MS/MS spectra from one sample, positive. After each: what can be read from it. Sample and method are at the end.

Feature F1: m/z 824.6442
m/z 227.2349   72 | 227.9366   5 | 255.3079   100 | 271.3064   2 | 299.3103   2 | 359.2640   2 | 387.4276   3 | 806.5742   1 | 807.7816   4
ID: Tentative composition C44H90NO12+. A better scan would help confirm this. Some main peaks are unassigned, so the spectrum may be mixed. Retention 2770 s.

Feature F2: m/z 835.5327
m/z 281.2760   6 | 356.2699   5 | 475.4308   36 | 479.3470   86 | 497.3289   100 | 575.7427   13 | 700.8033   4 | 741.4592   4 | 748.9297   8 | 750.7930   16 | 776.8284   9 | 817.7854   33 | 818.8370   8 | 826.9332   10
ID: Tentative composition C48H76NaO10+. A better scan would help confirm this. Retention 2809 s.
Annotated peaks: 479.3470 C30H48NaO3+

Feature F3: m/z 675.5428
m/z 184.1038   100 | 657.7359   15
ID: Tentative composition C37H76N2O6P+. A better scan would help confirm this. Some main peaks are unassigned, so the spectrum may be mixed. Retention 2750 s.

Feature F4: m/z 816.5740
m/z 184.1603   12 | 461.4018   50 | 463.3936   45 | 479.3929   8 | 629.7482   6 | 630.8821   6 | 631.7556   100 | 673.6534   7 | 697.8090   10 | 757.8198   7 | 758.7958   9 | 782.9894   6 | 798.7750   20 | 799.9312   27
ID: Tentative composition C44H83NO10P+. Some main peaks are unassigned, so the spectrum may be mixed. Retention 2758 s.

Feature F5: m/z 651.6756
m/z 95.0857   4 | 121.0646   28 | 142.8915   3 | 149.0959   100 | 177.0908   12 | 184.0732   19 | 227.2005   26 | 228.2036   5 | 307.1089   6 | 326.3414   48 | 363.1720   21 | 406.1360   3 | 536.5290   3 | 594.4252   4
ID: Tentative composition C42H87N2O2+. Retention 2777 s.
Annotated peaks: 326.3414 C21H44NO+ | 227.2005 C14H27O2+ | 149.0959 C10H13O+ | 121.0646 C8H9O+

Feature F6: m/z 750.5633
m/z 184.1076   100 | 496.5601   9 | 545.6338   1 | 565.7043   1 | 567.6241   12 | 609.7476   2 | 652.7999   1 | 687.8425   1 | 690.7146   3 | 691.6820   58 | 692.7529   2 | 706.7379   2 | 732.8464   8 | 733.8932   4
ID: Tentative composition C40H81NO9P+. A better scan would help confirm this. Retention 2800 s.

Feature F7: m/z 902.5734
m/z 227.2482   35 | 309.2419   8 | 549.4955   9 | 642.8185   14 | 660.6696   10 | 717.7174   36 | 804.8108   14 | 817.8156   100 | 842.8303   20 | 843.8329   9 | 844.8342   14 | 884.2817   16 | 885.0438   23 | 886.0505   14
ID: Tentative composition C47H85NO13P+. Some main peaks are unassigned, so the spectrum may be mixed. Retention 2838 s.

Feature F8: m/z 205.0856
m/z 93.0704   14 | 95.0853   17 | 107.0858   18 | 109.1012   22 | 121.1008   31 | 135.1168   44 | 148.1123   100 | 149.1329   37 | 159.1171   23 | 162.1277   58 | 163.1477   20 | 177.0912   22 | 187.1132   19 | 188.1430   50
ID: Tentative composition C12H13O3+. The call may need more than this one scan. Retention 2792 s.

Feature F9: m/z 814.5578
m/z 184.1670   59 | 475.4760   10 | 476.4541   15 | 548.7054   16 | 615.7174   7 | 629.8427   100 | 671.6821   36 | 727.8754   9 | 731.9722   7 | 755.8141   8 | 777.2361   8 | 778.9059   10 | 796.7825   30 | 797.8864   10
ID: Tentative composition C44H81NO10P+. Some main peaks are unassigned, so the spectrum may be mixed. Retention 2772 s.

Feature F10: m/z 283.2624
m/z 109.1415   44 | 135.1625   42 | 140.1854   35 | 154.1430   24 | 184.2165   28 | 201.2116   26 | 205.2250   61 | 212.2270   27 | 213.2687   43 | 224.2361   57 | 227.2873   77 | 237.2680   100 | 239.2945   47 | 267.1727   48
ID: Tentative composition C18H35O2+. A better scan would help confirm this. Some main peaks are unassigned, so the spectrum may be mixed. Retention 2788 s.

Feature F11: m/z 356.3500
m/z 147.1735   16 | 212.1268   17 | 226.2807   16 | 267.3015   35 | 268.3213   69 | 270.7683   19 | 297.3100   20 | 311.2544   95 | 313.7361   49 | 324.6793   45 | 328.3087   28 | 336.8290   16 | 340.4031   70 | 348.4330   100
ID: The ion is C22H46NO2+. A better scan would help confirm this. Some main peaks are unassigned, so the spectrum may be mixed. Retention 2782 s.

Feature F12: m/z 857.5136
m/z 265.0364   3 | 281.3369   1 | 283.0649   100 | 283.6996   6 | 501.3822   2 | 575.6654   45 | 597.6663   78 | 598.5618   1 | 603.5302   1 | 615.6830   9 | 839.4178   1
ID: Tentative composition C43H79NaO13P+. A better scan would help confirm this. Some main peaks are unassigned, so the spectrum may be mixed. Retention 2810 s.

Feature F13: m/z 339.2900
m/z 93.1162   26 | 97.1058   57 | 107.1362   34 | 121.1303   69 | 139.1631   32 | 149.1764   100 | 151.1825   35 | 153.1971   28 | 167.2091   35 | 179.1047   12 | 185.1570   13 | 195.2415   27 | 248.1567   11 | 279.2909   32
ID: Tentative composition C21H39O3+. A better scan would help confirm this. Some main peaks are unassigned, so the spectrum may be mixed. Retention 2815 s.

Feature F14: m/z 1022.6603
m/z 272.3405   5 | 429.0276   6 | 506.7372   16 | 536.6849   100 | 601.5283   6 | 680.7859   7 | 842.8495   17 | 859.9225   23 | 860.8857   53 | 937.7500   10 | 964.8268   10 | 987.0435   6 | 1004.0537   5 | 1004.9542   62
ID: Tentative composition C52H96NO18+. A better scan would help confirm this. Retention 2851 s.

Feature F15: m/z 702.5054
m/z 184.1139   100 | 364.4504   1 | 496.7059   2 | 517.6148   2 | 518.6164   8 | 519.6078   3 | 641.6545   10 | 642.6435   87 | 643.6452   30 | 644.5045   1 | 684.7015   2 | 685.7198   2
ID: Tentative composition C38H73NO8P+. A better scan would help confirm this. Some main peaks are unassigned, so the spectrum may be mixed. Retention 2819 s.

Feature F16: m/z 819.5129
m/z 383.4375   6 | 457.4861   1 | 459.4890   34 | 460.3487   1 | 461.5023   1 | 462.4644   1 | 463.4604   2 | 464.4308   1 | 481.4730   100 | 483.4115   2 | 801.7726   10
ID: Tentative composition C44H77NaO10P+. A better scan would help confirm this. Retention 2797 s.

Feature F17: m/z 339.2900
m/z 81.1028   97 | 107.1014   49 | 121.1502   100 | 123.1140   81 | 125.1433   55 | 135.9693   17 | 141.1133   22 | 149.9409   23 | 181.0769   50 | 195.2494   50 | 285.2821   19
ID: The ion is C21H39O3+. A better scan would help confirm this. Some main peaks are unassigned, so the spectrum may be mixed. Retention 2752 s.

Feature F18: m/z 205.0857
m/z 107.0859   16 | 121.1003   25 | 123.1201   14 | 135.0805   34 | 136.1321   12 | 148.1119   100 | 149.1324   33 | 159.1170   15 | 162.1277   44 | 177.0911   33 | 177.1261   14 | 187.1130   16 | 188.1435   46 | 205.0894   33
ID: Tentative composition C12H13O3+. The call may need more than this one scan. Retention 2853 s.

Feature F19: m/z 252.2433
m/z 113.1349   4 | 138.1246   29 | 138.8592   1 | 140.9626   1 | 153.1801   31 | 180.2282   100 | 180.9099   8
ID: The ion is C15H30N3+. A better scan would help confirm this. Some main peaks are unassigned, so the spectrum may be mixed. Retention 2803 s.

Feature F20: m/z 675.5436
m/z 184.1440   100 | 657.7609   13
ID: Tentative composition C37H76N2O6P+. A better scan would help confirm this. Retention 2814 s.

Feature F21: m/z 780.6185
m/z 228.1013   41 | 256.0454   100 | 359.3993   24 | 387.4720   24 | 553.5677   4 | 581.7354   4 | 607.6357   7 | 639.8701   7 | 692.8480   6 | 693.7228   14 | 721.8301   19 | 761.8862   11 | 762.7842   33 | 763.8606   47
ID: Tentative composition C42H86NO11+. A better scan would help confirm this. Some main peaks are unassigned, so the spectrum may be mixed. Retention 2847 s.

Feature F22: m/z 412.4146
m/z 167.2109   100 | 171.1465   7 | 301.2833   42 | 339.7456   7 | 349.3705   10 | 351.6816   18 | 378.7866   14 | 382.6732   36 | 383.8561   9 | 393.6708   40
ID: Tentative composition C26H54NO2+. A better scan would help confirm this. Some main peaks are unassigned, so the spectrum may be mixed. Retention 2849 s.

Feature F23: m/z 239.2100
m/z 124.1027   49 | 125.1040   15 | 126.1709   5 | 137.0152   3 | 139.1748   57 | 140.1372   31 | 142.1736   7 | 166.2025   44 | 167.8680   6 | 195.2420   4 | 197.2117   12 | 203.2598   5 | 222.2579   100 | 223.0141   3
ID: The ion is C14H27N2O+. A better scan would help confirm this. Some main peaks are unassigned, so the spectrum may be mixed. Retention 2753 s.

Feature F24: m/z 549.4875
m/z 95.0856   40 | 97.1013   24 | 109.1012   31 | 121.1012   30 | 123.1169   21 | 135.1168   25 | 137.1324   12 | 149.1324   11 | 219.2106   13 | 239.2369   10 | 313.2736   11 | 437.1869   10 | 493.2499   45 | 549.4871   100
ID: The ion is C35H65O4+. Class: Glycerolipids. Retention 2854 s.
Annotated peaks: 549.4871 C35H65O4+ (precursor) | 313.2736 C19H37O3+ | 239.2369 C16H31O+ | 219.2106 C16H27+ | 149.1324 C11H17+ | 137.1324 C10H17+ | 135.1168 C10H15+ | 123.1169 C9H15+ | 121.1012 C9H13+ | 109.1012 C8H13+ | 97.1013 C7H13+ | 95.0856 C7H11+

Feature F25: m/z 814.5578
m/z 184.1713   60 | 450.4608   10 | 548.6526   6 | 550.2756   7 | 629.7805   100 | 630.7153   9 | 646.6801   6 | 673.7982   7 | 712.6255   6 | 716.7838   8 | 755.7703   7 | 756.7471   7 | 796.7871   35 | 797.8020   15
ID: Tentative composition C44H81NO10P+. Another ion of the same compound would help confirm this. Some main peaks are unassigned, so the spectrum may be mixed. Retention 2833 s.

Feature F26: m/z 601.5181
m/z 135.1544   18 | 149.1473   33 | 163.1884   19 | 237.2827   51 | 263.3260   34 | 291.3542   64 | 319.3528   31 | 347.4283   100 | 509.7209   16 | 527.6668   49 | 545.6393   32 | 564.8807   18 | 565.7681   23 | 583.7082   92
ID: Tentative composition C39H69O4+. A better scan would help confirm this. Retention 2842 s.

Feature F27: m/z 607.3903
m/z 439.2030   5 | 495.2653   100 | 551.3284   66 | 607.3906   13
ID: Likely formula C38H55O4P ([M+H]+, ion C38H56O4P+). Retention 2841 s.
Annotated peaks: 607.3906 C38H56O4P+ (precursor) | 551.3284 C34H48O4P+ | 495.2653 C30H40O4P+ | 439.2030 C26H32O4P+
Ranked candidates for C38H55O4P [M+H]+: CC(C)(C)c1ccc(OP(=O)(Oc2ccc(C(C)(C)C)cc2C(C)(C)C)Oc2ccc(C(C)(C)C)cc2C(C)(C)C)cc1 (in silico) (0.17) | (2-tert-butylphenyl) bis(2,4-ditert-butylphenyl) phosphate, CC(C)(C)c1ccc(OP(=O)(Oc2ccccc2C(C)(C)C)Oc2ccc(C(C)(C)C)cc2C(C)(C)C)c(C(C)(C)C)c1 (0.03) | not listed (0.80)

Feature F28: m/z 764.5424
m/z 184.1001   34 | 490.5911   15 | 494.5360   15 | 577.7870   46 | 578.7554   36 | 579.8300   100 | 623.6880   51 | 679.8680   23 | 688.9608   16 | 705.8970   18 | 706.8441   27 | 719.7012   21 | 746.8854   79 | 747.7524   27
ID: Tentative composition C40H79NO10P+. Some main peaks are unassigned, so the spectrum may be mixed. Retention 2843 s.

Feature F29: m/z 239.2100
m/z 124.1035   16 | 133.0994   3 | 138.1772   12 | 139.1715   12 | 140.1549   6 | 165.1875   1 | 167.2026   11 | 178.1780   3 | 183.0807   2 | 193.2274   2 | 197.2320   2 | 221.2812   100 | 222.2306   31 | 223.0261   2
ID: Tentative composition C14H27N2O+. A better scan would help confirm this. Some main peaks are unassigned, so the spectrum may be mixed. Retention 2826 s.

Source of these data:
Species: Homo sapiens
MS platform: LTQ Orbitrap Velos
Sample metadata: material: primary human airway epithelial cells; method: lipidomics LC-MS/MS positive mode, HSS T3 column, LTQ Orbitrap Velos; time: 0 h; treatment: icMERS-CoV infection
Study: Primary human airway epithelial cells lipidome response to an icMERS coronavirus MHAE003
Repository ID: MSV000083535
